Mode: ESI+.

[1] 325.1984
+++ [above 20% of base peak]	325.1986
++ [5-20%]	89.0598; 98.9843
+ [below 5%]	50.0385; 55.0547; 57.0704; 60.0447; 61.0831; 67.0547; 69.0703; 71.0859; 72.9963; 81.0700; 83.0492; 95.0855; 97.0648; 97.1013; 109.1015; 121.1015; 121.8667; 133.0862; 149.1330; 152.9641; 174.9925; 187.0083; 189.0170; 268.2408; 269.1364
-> Tentative composition C16H30NaO5+. tR 6.2 min.
Peak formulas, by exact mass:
- 325.1986: C16H30NaO5+ (precursor)
- 269.1364: C12H22NaO5+
- 149.1330: C11H17+
- 133.0862: C6H13O3+
- 121.1015: C9H13+
- 109.1015: C8H13+
- 97.1013: C7H13+
- 97.0648: C6H9O+
- 95.0855: C7H11+
- 89.0598: C4H9O2+
- 83.0492: C5H7O+
- 81.0700: C6H9+
- 71.0859: C5H11+
- 69.0703: C5H9+
- 67.0547: C5H7+
- 57.0704: C4H9+
- 55.0547: C4H7+

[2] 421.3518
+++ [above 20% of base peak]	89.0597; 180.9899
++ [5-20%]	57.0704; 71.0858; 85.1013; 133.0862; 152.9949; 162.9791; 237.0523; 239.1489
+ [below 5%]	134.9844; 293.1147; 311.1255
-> Ion C23H49O6+, likely [M+H]+ of C23H48O6; structure open. Some main peaks are unassigned, so the spectrum may be mixed. tR 6.2 min.

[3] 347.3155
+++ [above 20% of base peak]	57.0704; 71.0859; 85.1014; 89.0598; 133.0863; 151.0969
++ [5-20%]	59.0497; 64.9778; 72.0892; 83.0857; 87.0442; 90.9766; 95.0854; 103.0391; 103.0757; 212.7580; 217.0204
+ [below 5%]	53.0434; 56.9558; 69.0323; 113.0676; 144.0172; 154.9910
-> [M+H]+ of C20H42O4; a weak lead is 2-[2-(2-tetradecoxyethoxy)ethoxy]ethanol, CCCCCCCCCCCCCCOCCOCCOCCO or something close to it. Likely class: Organooxygen compounds. tR 6.3 min.
Ranked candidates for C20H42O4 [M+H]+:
- 2-[2-(2-tetradecoxyethoxy)ethoxy]ethanol, CCCCCCCCCCCCCCOCCOCCOCCO 0.68
- not listed 0.32
Peak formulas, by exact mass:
- 151.0969: C6H15O4+
- 103.0757: C5H11O2+
- 103.0391: C4H7O3+
- 95.0854: C7H11+
- 87.0442: C4H7O2+
- 85.1014: C6H13+
- 83.0857: C6H11+
- 71.0859: C5H11+
- 59.0497: C3H7O+
- 57.0704: C4H9+

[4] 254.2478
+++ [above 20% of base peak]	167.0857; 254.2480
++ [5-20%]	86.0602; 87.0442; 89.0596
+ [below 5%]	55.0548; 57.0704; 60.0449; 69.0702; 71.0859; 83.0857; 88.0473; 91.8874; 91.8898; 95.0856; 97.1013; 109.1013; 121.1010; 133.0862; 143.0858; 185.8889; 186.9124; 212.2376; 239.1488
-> Tentative composition C16H32NO+. This spectrum alone may not be enough to confirm it. tR 6.3 min.

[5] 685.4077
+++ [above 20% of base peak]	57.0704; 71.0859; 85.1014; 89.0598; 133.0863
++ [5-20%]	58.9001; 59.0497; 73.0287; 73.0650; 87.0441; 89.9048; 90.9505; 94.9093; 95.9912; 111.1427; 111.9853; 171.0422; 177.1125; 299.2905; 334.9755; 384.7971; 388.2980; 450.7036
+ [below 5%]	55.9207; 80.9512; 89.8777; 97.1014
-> Candidate ion formulas, none certain: C36H62O10P+ (score 0.51, explains 74%). If right, neutral C36H61O10P, [M+H]+. Assuming C36H62O10P+: peaks explained: 171.0422 C4H12O5P+, 97.1014 C7H13+, 87.0441 C4H7O2+, 85.1014 C6H13+, 73.0650 C4H9O+, 73.0287 C3H5O2+, 71.0859 C5H11+, 59.0497 C3H7O+, 57.0704 C4H9+. tR 6.4 min.

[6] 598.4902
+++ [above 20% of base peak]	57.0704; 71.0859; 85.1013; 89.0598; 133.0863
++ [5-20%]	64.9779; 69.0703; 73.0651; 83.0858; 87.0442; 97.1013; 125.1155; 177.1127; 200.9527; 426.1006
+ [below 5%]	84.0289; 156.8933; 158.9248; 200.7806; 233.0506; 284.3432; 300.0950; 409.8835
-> [M+NH4]+ of C31H64O9; a weak lead is CCCCCCCCCCCCCCCOCCOCCOCCOCCOCCOCCOCCOCCO or something close to it. tR 6.5 min.
Ranked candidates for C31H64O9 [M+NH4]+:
- CCCCCCCCCCCCCCCOCCOCCOCCOCCOCCOCCOCCOCCO 0.63
- not listed 0.37
Peak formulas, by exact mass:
- 97.1013: C7H13+
- 87.0442: C4H7O2+
- 85.1013: C6H13+
- 83.0858: C6H11+
- 73.0651: C4H9O+
- 71.0859: C5H11+
- 69.0703: C5H9+
- 57.0704: C4H9+

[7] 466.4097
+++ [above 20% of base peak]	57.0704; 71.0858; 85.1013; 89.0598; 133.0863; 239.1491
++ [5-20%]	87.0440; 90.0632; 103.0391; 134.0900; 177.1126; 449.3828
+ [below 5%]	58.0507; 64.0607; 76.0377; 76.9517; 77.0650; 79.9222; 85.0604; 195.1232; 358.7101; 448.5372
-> [M+NH4]+ of C25H52O6; a weak lead is CCCCCCCCCCCCCCCOCCOCCOCCOCCOCCO or something close to it. tR 6.5 min.
Ranked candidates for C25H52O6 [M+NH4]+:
- CCCCCCCCCCCCCCCOCCOCCOCCOCCOCCO 0.54
- not listed 0.46
Peak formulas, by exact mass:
- 239.1491: C10H23O6+
- 195.1232: C8H19O5+
- 103.0391: C4H7O3+
- 87.0440: C4H7O2+
- 85.1013: C6H13+
- 71.0858: C5H11+
- 57.0704: C4H9+

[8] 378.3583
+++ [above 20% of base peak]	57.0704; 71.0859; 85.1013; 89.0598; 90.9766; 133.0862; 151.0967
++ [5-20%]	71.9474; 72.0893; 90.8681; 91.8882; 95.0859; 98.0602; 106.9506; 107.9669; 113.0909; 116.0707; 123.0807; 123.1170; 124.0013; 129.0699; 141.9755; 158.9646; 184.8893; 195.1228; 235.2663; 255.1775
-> [M+NH4]+ of C21H44O4; a weak lead is 2-[2-(2-pentadecoxyethoxy)ethoxy]ethanol, CCCCCCCCCCCCCCCOCCOCCOCCO or something close to it. tR 6.6 min.
Ranked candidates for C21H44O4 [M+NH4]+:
- 2-[2-(2-pentadecoxyethoxy)ethoxy]ethanol, CCCCCCCCCCCCCCCOCCOCCOCCO 0.29
- not listed 0.71
Peak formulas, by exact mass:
- 151.0967: C6H15O4+
- 123.1170: C9H15+
- 123.0807: C8H11O+
- 95.0859: C7H11+
- 85.1013: C6H13+
- 71.0859: C5H11+
- 57.0704: C4H9+

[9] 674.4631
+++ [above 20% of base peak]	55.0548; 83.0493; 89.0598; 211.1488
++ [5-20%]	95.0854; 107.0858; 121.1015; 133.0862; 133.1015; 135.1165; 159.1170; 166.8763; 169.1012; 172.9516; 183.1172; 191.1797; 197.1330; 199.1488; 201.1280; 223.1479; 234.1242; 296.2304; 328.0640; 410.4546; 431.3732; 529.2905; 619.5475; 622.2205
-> Tentative composition C39H64NO8+. tR 6.6 min.
Ranked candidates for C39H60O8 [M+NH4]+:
- CC=CC(=O)OCC12C(O)CC3(C)C(=CCC4C5(C)CCC(O)C(C)(COC(=O)C(C)=CC)C5CCC43C)C1CC(C)(C)C(O)C2O 0.10
- CC=C(C)C(=O)OCC1(C)C(O)CCC2(C)C1CCC1(C)C3CC(O)C4(COC(=O)C(C)=CC)C(CC(C)(C)C(O)C4O)C3=CCC12 0.05
- CC(C)=CC(=O)OCC1(C)C(O)CCC2(C)C1CCC1(C)C3CC(O)C4(CO)C(CC(C)(C)C(O)C4OC(=O)C=C(C)C)C3=CCC12 0.04
- CC(=O)OCC12C(O)CC3(C)C(=CCC4C5(C)CCC(O)C(C)(C)C5CCC43C)C1CC(C)(C)C(OC(=O)C=C(C)C)C2OC(C)=O 0.04
- not listed 0.77
Peak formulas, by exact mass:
- 431.3732: C25H51O5+
- 223.1479: C17H19+
- 211.1488: C16H19+
- 201.1280: C14H17O+
- 199.1488: C15H19+
- 197.1330: C15H17+
- 191.1797: C14H23+
- 183.1172: C14H15+
- 169.1012: C13H13+
- 159.1170: C12H15+
- 135.1165: C10H15+
- 133.1015: C10H13+
- 121.1015: C9H13+
- 107.0858: C8H11+
- 95.0854: C7H11+
- 83.0493: C5H7O+
- 55.0548: C4H7+

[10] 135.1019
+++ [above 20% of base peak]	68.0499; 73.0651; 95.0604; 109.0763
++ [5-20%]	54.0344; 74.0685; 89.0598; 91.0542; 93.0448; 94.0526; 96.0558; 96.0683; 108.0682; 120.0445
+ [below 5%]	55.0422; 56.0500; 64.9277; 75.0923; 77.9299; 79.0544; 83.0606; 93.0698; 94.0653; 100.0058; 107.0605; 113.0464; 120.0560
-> Likely 2-(2-Ethoxyethoxy)ethanol, CCOCCOCCO (C6H14O3, [M+H]+). tR 6.6 min.

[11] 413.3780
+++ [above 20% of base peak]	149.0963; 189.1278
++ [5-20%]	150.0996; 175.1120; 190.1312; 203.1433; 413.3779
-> [M+H-H2O]+ of C29H50O2; a weak lead is alpha-Tocopherol, Cc1c(C)c2c(c(C)c1O)CCC(C)(CCCC(C)CCCC(C)CCCC(C)C)O2 or something close to it. Likely class: Prenol lipids. tR 6.6 min.
Ranked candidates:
- alpha-Tocopherol, Cc1c(C)c2c(c(C)c1O)CCC(C)(CCCC(C)CCCC(C)CCCC(C)C)O2 as [M+H-H2O]+ 0.61
- 2,5,7,8-tetramethyl-2-(4,8,12-trimethyltridecyl)chromene, Cc1cc(C)c2c(c1C)OC(C)(CCCC(C)CCCC(C)CCCC(C)C)C=C2 as [M+H]+ (in silico) 0.04
- 2-hexadecyl-2,5,7,8-tetramethyl-3,4-dihydrochromen-6-ol, CCCCCCCCCCCCCCCCC1(C)CCc2c(C)c(O)c(C)c(C)c2O1 as [M+H-H2O]+ 0.03
- Cc1cc(C)c2c(c1C)OC(C)(CCCC(C)CCCC(C)CCCC(C)C)C(O)C2 as [M+H-H2O]+ 0.03
- Cc1c(C)c2c(c(C)c1O)CC(C)(CCCC(C)CCCC(C)CCCC(C)C)OC2 as [M+H-H2O]+ 0.03
- not listed 0.26
Peak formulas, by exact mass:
- 413.3779: C29H49O+ (precursor)
- 203.1433: C14H19O+
- 189.1278: C13H17O+
- 175.1120: C12H15O+
- 149.0963: C10H13O+

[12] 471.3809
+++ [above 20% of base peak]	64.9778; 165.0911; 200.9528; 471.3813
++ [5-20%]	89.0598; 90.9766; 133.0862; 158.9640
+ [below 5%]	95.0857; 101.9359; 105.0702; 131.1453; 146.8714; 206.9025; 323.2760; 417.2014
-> Low-mass fragments fit 133.0862 C6H13O3+, 89.0598 C4H9O2+. tR 6.6 min.

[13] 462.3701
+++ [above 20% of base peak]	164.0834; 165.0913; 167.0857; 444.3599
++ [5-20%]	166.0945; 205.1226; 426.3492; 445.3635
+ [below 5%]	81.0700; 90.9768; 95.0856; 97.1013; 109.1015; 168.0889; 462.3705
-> Neutral losses: H2O to 444.3599. Candidate ion formulas, none certain: C25H53NO4P+ (score 0.84, explains 78%); C27H48N3O3+ (score 0.10, explains 75%). If right, neutral C25H52NO4P, [M+H]+. Assuming C25H53NO4P+: fragment formulas: 444.3599 C25H51NO3P+, 109.1015 C8H13+. tR 6.7 min.

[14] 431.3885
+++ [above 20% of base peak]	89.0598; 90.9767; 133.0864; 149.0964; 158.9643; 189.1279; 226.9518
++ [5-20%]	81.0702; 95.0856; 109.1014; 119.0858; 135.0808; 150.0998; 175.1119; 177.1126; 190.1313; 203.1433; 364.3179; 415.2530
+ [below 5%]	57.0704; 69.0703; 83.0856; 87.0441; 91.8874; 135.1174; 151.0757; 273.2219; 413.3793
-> Ion C29H51O2+, likely [M+H]+ of C29H50O2; structure open. tR 6.7 min.
Ranked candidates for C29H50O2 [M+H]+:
- alpha-Tocopherol, Cc1c(C)c2c(c(C)c1O)CCC(C)(CCCC(C)CCCC(C)CCCC(C)C)O2 0.11
- Cc1c(C)c2c(c(C)c1O)CC(C)(CCCC(C)CCCC(C)CCCC(C)C)OC2 0.05
- COc1cc2c(c(C)c1C)OC(C)(CCCC(C)CCCC(C)CCCC(C)C)CC2 0.04
- not listed 0.80
Peak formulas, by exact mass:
- 273.2219: C19H29O+
- 203.1433: C14H19O+
- 189.1279: C13H17O+
- 175.1119: C12H15O+
- 151.0757: C9H11O2+
- 149.0964: C10H13O+
- 135.1174: C10H15+
- 135.0808: C9H11O+
- 119.0858: C9H11+
- 109.1014: C8H13+
- 95.0856: C7H11+
- 87.0441: C4H7O2+
- 83.0856: C6H11+
- 81.0702: C6H9+
- 69.0703: C5H9+
- 57.0704: C4H9+

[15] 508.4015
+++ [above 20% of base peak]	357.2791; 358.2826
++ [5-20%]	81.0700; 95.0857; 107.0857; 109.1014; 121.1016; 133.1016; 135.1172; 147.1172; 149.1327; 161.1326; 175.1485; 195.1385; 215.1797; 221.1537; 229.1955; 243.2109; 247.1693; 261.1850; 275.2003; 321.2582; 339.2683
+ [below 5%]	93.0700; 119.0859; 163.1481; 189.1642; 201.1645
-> Ion C30H54NO5+, likely [M+NH4]+ of C30H50O5; structure open. Some main peaks are unassigned, so the spectrum may be mixed. tR 6.7 min.

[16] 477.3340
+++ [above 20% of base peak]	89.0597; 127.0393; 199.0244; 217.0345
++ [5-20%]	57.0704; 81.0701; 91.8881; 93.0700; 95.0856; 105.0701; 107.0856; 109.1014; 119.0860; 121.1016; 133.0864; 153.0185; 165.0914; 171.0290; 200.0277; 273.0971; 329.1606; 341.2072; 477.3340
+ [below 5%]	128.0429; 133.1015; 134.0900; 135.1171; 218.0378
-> Composition C30H46NaO3+; not identified further. Another ion of the same compound would help confirm this. Some main peaks are unassigned, so the spectrum may be mixed. tR 6.7 min.

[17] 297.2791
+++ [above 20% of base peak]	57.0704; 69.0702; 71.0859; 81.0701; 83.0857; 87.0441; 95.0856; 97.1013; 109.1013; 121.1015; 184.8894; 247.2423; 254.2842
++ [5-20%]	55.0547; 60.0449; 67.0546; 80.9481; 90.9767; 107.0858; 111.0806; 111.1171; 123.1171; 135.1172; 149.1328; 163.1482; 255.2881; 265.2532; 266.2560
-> Composition C19H37O2+; not identified further. tR 6.8 min.
Peak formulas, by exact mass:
- 265.2532: C18H33O+
- 247.2423: C18H31+
- 163.1482: C12H19+
- 149.1328: C11H17+
- 135.1172: C10H15+
- 123.1171: C9H15+
- 121.1015: C9H13+
- 111.1171: C8H15+
- 111.0806: C7H11O+
- 109.1013: C8H13+
- 107.0858: C8H11+
- 97.1013: C7H13+
- 95.0856: C7H11+
- 87.0441: C4H7O2+
- 83.0857: C6H11+
- 81.0701: C6H9+
- 71.0859: C5H11+
- 69.0702: C5H9+
- 67.0546: C5H7+
- 57.0704: C4H9+
- 55.0547: C4H7+

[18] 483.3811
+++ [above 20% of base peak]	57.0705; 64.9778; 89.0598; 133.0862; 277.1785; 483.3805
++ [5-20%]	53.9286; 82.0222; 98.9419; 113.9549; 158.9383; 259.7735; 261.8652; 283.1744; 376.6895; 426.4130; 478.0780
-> Tentative composition C30H52NaO3+. This scan alone may not settle the call. tR 6.8 min.
Peak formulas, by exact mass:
- 483.3805: C30H52NaO3+ (precursor)
- 277.1785: C15H26NaO3+
- 57.0705: C4H9+

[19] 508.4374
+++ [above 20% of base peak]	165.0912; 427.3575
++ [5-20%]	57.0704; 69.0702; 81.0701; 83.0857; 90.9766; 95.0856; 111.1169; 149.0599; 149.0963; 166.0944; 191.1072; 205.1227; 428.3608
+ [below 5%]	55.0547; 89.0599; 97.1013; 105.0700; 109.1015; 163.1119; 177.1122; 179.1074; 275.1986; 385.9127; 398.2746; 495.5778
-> Ion C31H58NO4+, likely [M+NH4]+ of C31H54O4; structure open. Likely class: Prenol lipids. tR 6.8 min.
Peak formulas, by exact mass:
- 427.3575: C29H47O2+
- 205.1227: C13H17O2+
- 191.1072: C12H15O2+
- 165.0912: C10H13O2+
- 163.1119: C11H15O+
- 149.0963: C10H13O+
- 149.0599: C9H9O2+
- 111.1169: C8H15+
- 105.0700: C8H9+
- 97.1013: C7H13+
- 95.0856: C7H11+
- 83.0857: C6H11+
- 81.0701: C6H9+
- 69.0702: C5H9+
- 57.0704: C4H9+

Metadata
Species: Homo sapiens
MS platform: Q Exactive
Study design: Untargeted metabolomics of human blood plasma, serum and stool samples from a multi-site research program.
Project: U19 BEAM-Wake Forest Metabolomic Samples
